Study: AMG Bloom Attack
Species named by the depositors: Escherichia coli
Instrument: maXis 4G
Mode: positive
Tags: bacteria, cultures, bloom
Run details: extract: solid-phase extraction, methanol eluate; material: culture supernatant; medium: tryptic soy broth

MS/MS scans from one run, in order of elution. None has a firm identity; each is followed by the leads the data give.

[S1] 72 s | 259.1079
84.0413 19
84.0814 18 C5H10N+
86.0928 16
91.0531 20 C7H7+
110.0682 15
120.0809 100 C8H10N+
156.0759 11
170.0612 9
175.0804 11
186.0903 11 C12H12NO+
188.0628 8
231.1143 17
245.0897 18 C13H13N2O3+
259.1104 12
Interpretation: Ion formula probably C14H15N2O3+.

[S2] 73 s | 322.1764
86.0940 2
103.0532 3
120.0795 100 C8H10N+
121.0824 8
219.1491 77 C13H19N2O+
220.1524 10
223.1078 80 C11H15N2O3+
224.1103 10
247.1435 20 C14H19N2O2+
248.1461 3
322.1769 5 C16H24N3O4+ (precursor)
Interpretation: [M+H]+ of C16H23N3O4; probably Val-Phe-Gly, CC(C)C(N)C(=O)NC(Cc1ccccc1)C(=O)NCC(=O)O or a near isomer.
Possible structures for C16H23N3O4 [M+H]+ (probability): Val-Phe-Gly, CC(C)C(N)C(=O)NC(Cc1ccccc1)C(=O)NCC(=O)O: 79% | none of these: 21%

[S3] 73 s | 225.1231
84.0444 9 C4H6NO+
84.0779 14
86.0974 26 C5H12N+
110.0681 14
121.0753 17 C7H9N2+
134.0939 30
144.0794 100 C10H10N+
153.1174 11
159.9682 11
161.1088 22
179.1167 19 C10H15N2O+
197.1277 35 C10H17N2O2+
201.1017 9
225.1205 23 C11H17N2O3+ (precursor)
Interpretation: Ion formula probably C11H17N2O3+.

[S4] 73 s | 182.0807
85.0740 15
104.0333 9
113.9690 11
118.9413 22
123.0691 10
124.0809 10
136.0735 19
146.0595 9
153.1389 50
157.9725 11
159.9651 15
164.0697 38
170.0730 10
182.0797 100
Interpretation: Ion formula probably C9H12NO3+.

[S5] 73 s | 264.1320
84.0778 33
86.0951 100 C5H12N+
91.0518 31
110.0675 19 C3H9N3Na+
129.1020 17 C6H13N2O+
147.1081 18
157.1338 84 C8H17N2O+
171.1127 21 C8H15N2O2+
175.0802 16
226.1540 15
244.1653 90
245.1687 14
246.0936 21
264.1302 23 C11H19N3NaO3+ (precursor)
Interpretation: C11H19N3NaO3+; most likely C11H19N3O3 as [M+Na]+. No structure assigned. Another ion of the same compound would help confirm this.

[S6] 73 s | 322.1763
103.0535 3
120.0795 100 C8H10N+
121.0823 8
219.1487 67 C13H19N2O+
220.1510 6
223.1074 73 C11H15N2O3+
224.1121 7
247.1437 18 C14H19N2O2+
322.1753 3 C16H24N3O4+ (precursor)
Interpretation: [M+H]+ of C16H23N3O4; probably Val-Phe-Gly, CC(C)C(N)C(=O)NC(Cc1ccccc1)C(=O)NCC(=O)O or a near isomer.
Possible structures for C16H23N3O4 [M+H]+ (probability): Val-Phe-Gly, CC(C)C(N)C(=O)NC(Cc1ccccc1)C(=O)NCC(=O)O: 79% | none of these: 21%

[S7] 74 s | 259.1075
84.0431 27 C4H6NO+
86.0958 17
91.0546 16 C7H7+
107.0485 15 C7H7O+
120.0793 100 C8H10N+
125.0703 11 C6H9N2O+
136.0751 17 C8H10NO+
147.1100 9
175.0852 15 C10H11N2O+
186.0893 9 C12H12NO+
188.0704 14 C11H10NO2+
203.0814 9 C11H11N2O2+
231.1132 41 C13H15N2O2+
245.0949 19
Interpretation: Ion formula probably C14H15N2O3+.

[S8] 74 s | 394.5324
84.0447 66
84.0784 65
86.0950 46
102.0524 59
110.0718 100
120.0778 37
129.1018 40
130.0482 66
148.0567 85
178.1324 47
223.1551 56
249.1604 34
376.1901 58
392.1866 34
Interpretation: Small ions: 86.0950 C5H12N+, 84.0447 C4H6NO+. Commonly read as 86.0950 (leucine or isoleucine immonium), 84.0447 (glutamate or glutamine fragment), though other structures fit.

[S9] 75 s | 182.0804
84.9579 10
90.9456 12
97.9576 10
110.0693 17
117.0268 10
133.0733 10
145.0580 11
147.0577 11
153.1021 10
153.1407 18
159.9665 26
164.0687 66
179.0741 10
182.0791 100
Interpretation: Precursor loses H2O to 164.0687.

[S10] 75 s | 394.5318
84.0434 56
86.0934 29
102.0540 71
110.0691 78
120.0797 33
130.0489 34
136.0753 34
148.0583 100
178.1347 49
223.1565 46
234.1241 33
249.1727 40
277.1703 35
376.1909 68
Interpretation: Small ions: 102.0540 C4H8NO2+.

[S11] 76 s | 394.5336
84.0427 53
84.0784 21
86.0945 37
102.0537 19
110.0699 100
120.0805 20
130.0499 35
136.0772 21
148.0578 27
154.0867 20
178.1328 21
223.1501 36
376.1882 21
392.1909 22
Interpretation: Small ions: 154.0867 C8H12NO2+, 120.0805 C8H10N+, 102.0537 C4H8NO2+, 86.0945 C5H12N+. Commonly read as 120.0805 (phenylalanine immonium), 86.0945 (leucine or isoleucine immonium), though other structures fit.

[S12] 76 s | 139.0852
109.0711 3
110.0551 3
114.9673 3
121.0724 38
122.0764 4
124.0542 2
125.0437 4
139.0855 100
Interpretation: Composition C7H11N2O+; not identified further. A better scan would help confirm this.

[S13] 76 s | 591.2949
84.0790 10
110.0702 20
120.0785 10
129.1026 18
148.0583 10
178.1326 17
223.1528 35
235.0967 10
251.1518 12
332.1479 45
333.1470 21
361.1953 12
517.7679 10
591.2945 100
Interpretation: Small ions: 84.0790 C5H10N+. Commonly read as 84.0790 (lysine or pipecolate immonium), though other structures fit.

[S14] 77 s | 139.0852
81.0447 7 C4H5N2+
99.9419 4
108.0698 10
109.0745 20 C6H9N2+
114.0891 5
121.0752 25 C7H9N2+
123.0703 8
123.0884 5
124.0537 5
139.0845 100 C7H11N2O+ (precursor)
Interpretation: C7H11N2O+; most likely C7H10N2O as [M+H]+. No structure assigned. A better scan would help confirm this.
Possible structures for C7H10N2O [M+H]+ (probability): 2-(3-methylpyrazin-2-yl)ethanol, Cc1nccnc1CCO: 27% | 2-(6-methylpyrazin-2-yl)ethanol, Cc1cncc(CCO)n1: 19% | 2-(5-methylpyrazin-2-yl)ethanol, Cc1cnc(CCO)cn1: 4% | 3-(2-methyl-1H-imidazol-5-yl)prop-2-en-1-ol, Cc1ncc(C=CCO)[nH]1: 3% | none of these: 47%

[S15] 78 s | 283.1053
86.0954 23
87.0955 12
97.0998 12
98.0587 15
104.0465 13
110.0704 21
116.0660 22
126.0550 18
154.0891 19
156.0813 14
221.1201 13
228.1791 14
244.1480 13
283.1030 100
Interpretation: Composition C14H16N2NaO3+; not identified further. Another ion of the same compound would help confirm this.

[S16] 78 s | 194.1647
110.0692 12 C5H8N3+
121.0744 37 C7H9N2+
122.0818 61
129.1009 8
132.0180 10
135.0880 19
139.0851 11
148.0970 14
165.0979 9
173.0357 9
177.0976 18
177.1364 73 C11H17N2+
178.1421 21
194.1644 100 C11H20N3+ (precursor)
Interpretation: Ion formula probably C11H20N3+.
Possible structures for C11H19N3 [M+H]+ (probability): Cc1ccc(N)c(NCCCCN)c1 (in silico): 5% | 4-(4-ethyl-5-methyl-1H-imidazol-2-yl)piperidine, CCc1nc(C2CCNCC2)[nH]c1C: 4% | 4-(4-amino-3-methylbutyl)-3-methylpyridin-2-amine, Cc1c(CCC(C)CN)ccnc1N: 3% | none of these: 88%

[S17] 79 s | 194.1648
95.0603 3
121.0636 4
121.0763 11 C7H9N2+
122.0822 35
123.0886 6
135.0405 6
135.0923 9 C8H11N2+
136.0971 3
139.0842 8
149.1096 9
177.1065 4
177.1383 100 C11H17N2+
178.1404 8
194.1639 83 C11H20N3+ (precursor)
Interpretation: C11H20N3+; most likely C11H19N3 as [M+H]+. No structure assigned.

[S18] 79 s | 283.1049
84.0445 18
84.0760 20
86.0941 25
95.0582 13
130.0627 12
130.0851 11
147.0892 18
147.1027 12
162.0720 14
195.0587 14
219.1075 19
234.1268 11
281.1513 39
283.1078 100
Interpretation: Small ions: 84.0445 C4H6NO+. Commonly read as 84.0445 (glutamate or glutamine fragment), though other structures fit.

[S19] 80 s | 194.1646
80.0501 4
95.0488 3
120.0770 3
121.0741 9 C7H9N2+
122.0823 29
135.0887 10
136.1044 3
139.0873 7
148.0950 3
149.1078 4
160.9910 3
177.1056 7
177.1386 100 C11H17N2+
194.1647 55 C11H20N3+ (precursor)
Interpretation: C11H20N3+; most likely C11H19N3 as [M+H]+. No structure assigned.

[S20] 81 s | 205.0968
91.0514 16 C2H7N2O2+
103.0527 19 C8H7+
114.0404 12
120.0801 100 C8H10N+
121.0817 7
132.0788 15 C9H10N+
146.0597 6 C9H8NO+
148.0774 5
158.1070 5
160.0798 4
177.1016 22 C10H13N2O+
178.1084 5
188.0651 11
205.0963 61 C11H13N2O2+ (precursor)
Interpretation: Tentatively O=C1CNC(=O)C(Cc2ccccc2)N1 or a related isomer (C11H12N2O2, [M+H]+). Likely class: Carboxylic acids and derivatives.
Possible structures for C11H12N2O2 [M+H]+ (probability): O=C1CNC(=O)C(Cc2ccccc2)N1: 55% | none of these: 45%

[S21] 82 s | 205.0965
91.0525 9 C7H7+
103.0495 6 C3H7N2O2+
113.0326 6 C4H5N2O2+
114.0400 18
115.0522 6 C9H7+
120.0794 100 C8H10N+
130.0637 12 C9H8N+
131.0481 10 C9H7O+
132.0800 13 C9H10N+
148.0715 8
160.0738 7 C10H10NO+
177.0998 15 C10H13N2O+
188.0689 14 C11H10NO2+
205.0956 74 C11H13N2O2+ (precursor)
Interpretation: Tentatively O=C1CNC(=O)C(Cc2ccccc2)N1 or a related isomer (C11H12N2O2, [M+H]+).
Possible structures for C11H12N2O2 [M+H]+ (probability): O=C1CNC(=O)C(Cc2ccccc2)N1: 54% | none of these: 46%

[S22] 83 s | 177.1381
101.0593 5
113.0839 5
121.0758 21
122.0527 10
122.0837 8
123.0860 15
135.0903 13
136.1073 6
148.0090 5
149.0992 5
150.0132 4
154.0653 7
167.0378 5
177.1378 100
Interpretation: C11H17N2+; most likely C11H16N2 as [M+H]+. No structure assigned.

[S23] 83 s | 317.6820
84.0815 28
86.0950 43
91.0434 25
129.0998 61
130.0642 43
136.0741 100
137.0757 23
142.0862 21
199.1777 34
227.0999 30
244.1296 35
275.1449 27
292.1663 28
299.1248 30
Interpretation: Small ions: 86.0950 C5H12N+, 84.0815 C5H10N+. Commonly read as 86.0950 (leucine or isoleucine immonium), 84.0815 (lysine or pipecolate immonium), though other structures fit.

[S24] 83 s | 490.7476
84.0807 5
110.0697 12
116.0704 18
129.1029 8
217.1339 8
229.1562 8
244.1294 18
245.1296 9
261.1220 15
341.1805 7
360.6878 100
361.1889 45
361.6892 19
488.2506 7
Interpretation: Small ions: 129.1029 C6H13N2O+, 116.0704 C5H10NO2+.

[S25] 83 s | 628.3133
84.0743 2
104.0502 13 C7H6N+
129.1018 3 C6H13N2O+
136.0757 3 C8H10NO+
147.1112 6 C6H15N2O2+
155.0777 3
169.0988 2 C13H13+
226.1515 4
238.1142 3 C6H16N5O5+
244.1653 18 C11H22N3O3+
245.1718 2
314.1179 7
625.3235 2
628.3111 100 C27H46N7O8S+ (precursor)
Interpretation: C27H46N7O8S+; most likely C27H45N7O8S as [M+H]+. No structure assigned. A better scan would help confirm this.
Possible structures for C27H45N7O8S [M+H]+ (probability): CSCCC(NC(=O)C(C)NC(=O)C1CCC(=O)N1)C(=O)NC(C)C(=O)N1CCCC1C(=O)NC(CCCCN)C(=O)O (in silico): 18% | none of these: 82%

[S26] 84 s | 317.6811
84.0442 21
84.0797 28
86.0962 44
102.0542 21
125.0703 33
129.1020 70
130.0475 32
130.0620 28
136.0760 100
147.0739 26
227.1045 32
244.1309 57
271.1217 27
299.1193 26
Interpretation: Small ions: 102.0542 C4H8NO2+, 86.0962 C5H12N+, 84.0797 C5H10N+, 84.0442 C4H6NO+. Commonly read as 86.0962 (leucine or isoleucine immonium), 84.0797 (lysine or pipecolate immonium), 84.0442 (glutamate or glutamine fragment), though other structures fit.

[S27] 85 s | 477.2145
130.0644 2
143.0724 3
144.0792 100 C10H10N+
145.0831 12
217.0964 68 C12H13N2O2+
218.0994 11
261.1204 2
Interpretation: Ion formula probably C26H29N4O5+.

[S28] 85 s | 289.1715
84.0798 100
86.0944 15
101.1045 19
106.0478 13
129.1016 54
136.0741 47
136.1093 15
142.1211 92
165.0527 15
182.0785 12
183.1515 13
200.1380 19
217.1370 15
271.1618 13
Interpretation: Small ions: 106.0478 C3H8NO3+, 86.0944 C5H12N+, 84.0798 C5H10N+. Commonly read as 86.0944 (leucine or isoleucine immonium), 84.0798 (lysine or pipecolate immonium), though other structures fit.

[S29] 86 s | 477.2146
130.0641 2
143.0721 4
144.0798 100 C10H10N+
145.0826 11
217.0963 77 C12H13N2O2+
218.1001 11
283.1039 3
Interpretation: Ion formula probably C26H29N4O5+.
